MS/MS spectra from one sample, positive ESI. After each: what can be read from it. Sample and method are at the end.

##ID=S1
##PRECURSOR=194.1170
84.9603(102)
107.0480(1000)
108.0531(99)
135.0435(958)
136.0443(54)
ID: Composition C11H16NO2+; not identified further. This scan alone may not settle the call. It comes off at 2.8 min.

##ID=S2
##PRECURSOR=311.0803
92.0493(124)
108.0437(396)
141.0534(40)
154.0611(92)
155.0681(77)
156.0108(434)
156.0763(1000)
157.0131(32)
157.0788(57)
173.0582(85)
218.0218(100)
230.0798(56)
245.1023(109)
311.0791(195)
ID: Likely Sulfadimethoxine, COc1cc(NS(=O)(=O)c2ccc(N)cc2)nc(OC)n1 (C12H14N4O4S, [M+H]+). Class: Benzene and substituted derivatives. It comes off at 4.4 min.
Assigned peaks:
  92.0493 C6H6N+ from *c1ccc(N)cc1
  108.0437 C6H6NO+
  154.0611 C6H8N3O2+ from *Nc1cc(OC)nc(OC)n1
  156.0108 C6H6NO2S+ from *S(=O)(=O)c1ccc(N)cc1
  156.0763 C6H10N3O2+ from *Nc1cc(OC)nc(OC)n1
  245.1023 C12H13N4O2+ (H2O2S lost)
  311.0791 precursor
Structure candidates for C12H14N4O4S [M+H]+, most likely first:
  Sulfadimethoxine, COc1cc(NS(=O)(=O)c2ccc(N)cc2)nc(OC)n1, p=0.79
  sulphamoprine, COc1cc(OC)nc(NS(=O)(=O)c2ccc(N)cc2)n1, p=0.09
  Sulfadoxine, COc1ncnc(NS(=O)(=O)c2ccc(N)cc2)c1OC, p=0.05
  not listed, p=0.07

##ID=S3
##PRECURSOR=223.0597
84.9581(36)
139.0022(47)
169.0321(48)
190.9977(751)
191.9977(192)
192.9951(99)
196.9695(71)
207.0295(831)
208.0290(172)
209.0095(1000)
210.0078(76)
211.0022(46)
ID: Tentative composition C11H11O5+. Possibly formed in the source. Much of the strong signal is not assigned to this ion. It comes off at 5.4 min.

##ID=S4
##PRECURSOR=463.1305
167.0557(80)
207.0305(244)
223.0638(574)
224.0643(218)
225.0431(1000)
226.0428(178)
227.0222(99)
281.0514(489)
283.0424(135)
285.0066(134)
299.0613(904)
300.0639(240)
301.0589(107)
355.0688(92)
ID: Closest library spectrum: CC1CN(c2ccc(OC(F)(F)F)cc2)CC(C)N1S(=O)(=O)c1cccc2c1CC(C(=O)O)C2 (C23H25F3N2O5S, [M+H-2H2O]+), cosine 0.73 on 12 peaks; too weak to name it. It comes off at 8.1 min.

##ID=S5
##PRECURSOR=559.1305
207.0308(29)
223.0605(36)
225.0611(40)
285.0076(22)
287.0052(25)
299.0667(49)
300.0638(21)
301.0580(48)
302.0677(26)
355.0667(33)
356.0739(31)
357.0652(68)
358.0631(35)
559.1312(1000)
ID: Reads as siloxane background ion. This scan alone may not settle the call. It comes off at 8.7 min.

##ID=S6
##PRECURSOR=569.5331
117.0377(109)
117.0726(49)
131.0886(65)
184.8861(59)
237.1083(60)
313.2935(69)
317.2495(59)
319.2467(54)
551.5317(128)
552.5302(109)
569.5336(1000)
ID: Reads as inorganic or metal-containing ion. This scan alone may not settle the call. It comes off at 8.7 min.

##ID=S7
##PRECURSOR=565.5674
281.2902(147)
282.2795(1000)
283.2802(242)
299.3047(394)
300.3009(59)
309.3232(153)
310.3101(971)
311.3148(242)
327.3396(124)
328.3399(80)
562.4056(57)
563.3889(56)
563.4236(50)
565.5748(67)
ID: Tentative composition C36H73N2O2+. The call may need more than this one scan. It comes off at 10.3 min.
Assigned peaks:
  282.2795 C18H36NO+
  299.3047 C18H39N2O+
  310.3101 C20H40NO+
Structure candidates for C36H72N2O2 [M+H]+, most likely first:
  N-[2-(hexadecanoylamino)ethyl]octadecanamide, CCCCCCCCCCCCCCCCCC(=O)NCCNC(=O)CCCCCCCCCCCCCCC, p=0.11
  CCCCCCCCCCCCCCCC(=O)NCCN(CC)C(=O)CCCCCCCCCCCCCCC (in silico), p=0.05
  not listed, p=0.84

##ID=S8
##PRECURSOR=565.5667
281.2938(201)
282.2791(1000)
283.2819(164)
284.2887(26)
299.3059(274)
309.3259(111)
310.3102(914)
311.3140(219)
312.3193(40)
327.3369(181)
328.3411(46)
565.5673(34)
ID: [M+H]+ of C36H72N2O2; probably N-[2-(hexadecanoylamino)ethyl]octadecanamide, CCCCCCCCCCCCCCCCCC(=O)NCCNC(=O)CCCCCCCCCCCCCCC or a near isomer. Class: Fatty Acyls. It comes off at 10.3 min.
Assigned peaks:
  281.2938 C18H37N2+
  282.2791 C18H36NO+
  299.3059 C18H39N2O+
  309.3259 C20H41N2+
  310.3102 C20H40NO+
  327.3369 C20H43N2O+
  565.5673 precursor
Structure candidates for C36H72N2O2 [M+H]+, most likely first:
  N-[2-(hexadecanoylamino)ethyl]octadecanamide, CCCCCCCCCCCCCCCCCC(=O)NCCNC(=O)CCCCCCCCCCCCCCC, p=0.73
  not listed, p=0.27

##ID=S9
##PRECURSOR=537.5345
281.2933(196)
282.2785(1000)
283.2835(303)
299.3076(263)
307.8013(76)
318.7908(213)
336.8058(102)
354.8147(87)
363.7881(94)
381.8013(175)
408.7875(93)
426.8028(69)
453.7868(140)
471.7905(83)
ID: Tentatively N-[2-(hexadecanoylamino)ethyl]hexadecanamide, CCCCCCCCCCCCCCCC(=O)NCCNC(=O)CCCCCCCCCCCCCCC or a related isomer (C34H68N2O2, [M+H]+). It comes off at 10.5 min.

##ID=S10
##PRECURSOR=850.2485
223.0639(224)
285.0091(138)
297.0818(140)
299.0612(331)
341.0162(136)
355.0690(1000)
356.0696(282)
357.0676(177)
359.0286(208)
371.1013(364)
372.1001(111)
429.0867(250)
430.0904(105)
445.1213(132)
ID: Reads as siloxane background ion. It comes off at 10.6 min.

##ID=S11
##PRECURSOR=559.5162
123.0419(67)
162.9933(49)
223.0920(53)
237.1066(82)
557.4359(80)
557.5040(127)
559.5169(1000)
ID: Tentative composition C34H68N2NaO2+. Another ion of the same compound would help confirm this. It comes off at 11.3 min.

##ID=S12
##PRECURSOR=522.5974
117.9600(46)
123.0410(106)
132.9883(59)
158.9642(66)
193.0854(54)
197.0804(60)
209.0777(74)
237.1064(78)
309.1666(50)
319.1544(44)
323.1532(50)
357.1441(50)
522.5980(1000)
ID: Tentative composition C36H76N+. It comes off at 11.5 min.

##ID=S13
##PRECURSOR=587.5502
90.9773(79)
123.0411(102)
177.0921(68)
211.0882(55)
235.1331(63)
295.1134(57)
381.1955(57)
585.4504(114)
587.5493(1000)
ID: Composition C36H72N2NaO2+; not identified further. Another ion of the same compound would help confirm this. It comes off at 11.5 min.

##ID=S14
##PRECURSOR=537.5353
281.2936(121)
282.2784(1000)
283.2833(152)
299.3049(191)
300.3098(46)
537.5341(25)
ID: Tentatively N-[2-(hexadecanoylamino)ethyl]hexadecanamide, CCCCCCCCCCCCCCCC(=O)NCCNC(=O)CCCCCCCCCCCCCCC or a related isomer (C34H68N2O2, [M+H]+). Class: Fatty Acyls. This scan alone may not settle the call. It comes off at 11.7 min.
Assigned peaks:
  282.2784 C18H36NO+
  299.3049 C18H39N2O+
  537.5341 precursor
Structure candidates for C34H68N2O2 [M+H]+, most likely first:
  N-[2-(hexadecanoylamino)ethyl]hexadecanamide, CCCCCCCCCCCCCCCC(=O)NCCNC(=O)CCCCCCCCCCCCCCC, p=0.60
  not listed, p=0.40

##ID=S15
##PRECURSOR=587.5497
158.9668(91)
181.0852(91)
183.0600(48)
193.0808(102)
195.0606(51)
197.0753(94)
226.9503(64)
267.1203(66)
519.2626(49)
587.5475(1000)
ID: Composition C36H72N2NaO2+; not identified further. Another ion of the same compound would help confirm this. It comes off at 11.9 min.

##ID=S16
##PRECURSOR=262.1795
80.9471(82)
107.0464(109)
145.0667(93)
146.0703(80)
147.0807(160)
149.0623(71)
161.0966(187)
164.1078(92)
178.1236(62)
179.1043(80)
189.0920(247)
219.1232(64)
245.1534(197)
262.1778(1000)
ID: Losses from the precursor: NH3 to 245.1534. By mass alone: 164.1078 C10H14NO+. It comes off at 12.2 min.

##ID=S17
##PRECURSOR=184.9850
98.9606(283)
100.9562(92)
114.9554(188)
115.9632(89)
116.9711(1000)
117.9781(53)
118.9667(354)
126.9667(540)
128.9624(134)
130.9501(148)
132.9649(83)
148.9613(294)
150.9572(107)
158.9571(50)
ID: Reads as inorganic or metal-containing ion. It comes off at 12.3 min.

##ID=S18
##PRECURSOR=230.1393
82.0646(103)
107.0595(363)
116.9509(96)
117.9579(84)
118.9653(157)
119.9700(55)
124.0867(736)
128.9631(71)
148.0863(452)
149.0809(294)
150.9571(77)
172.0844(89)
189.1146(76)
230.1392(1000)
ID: Tentative composition C12H16N5+. This scan alone may not settle the call. It comes off at 12.3 min.
Assigned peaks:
  82.0646 C5H8N+
  107.0595 C6H7N2+
  124.0867 C6H10N3+
  148.0863 C8H10N3+ (C4H6N2 lost)
  230.1392 precursor

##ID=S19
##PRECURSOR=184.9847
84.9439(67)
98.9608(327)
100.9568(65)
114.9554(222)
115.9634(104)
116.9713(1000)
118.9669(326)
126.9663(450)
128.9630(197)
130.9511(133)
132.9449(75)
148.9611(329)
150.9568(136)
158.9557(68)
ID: Reads as inorganic or metal-containing ion. It comes off at 12.3 min.

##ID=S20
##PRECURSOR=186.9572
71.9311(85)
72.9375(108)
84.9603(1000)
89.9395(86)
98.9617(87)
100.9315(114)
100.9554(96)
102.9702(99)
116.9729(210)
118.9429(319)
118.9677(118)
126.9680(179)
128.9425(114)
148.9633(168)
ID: Reads as inorganic or metal-containing ion. It comes off at 12.5 min.

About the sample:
Mass spectrometer: maXis
This injection: material: standard mix; run type: standard; method: C18 positive ESI maXis
Data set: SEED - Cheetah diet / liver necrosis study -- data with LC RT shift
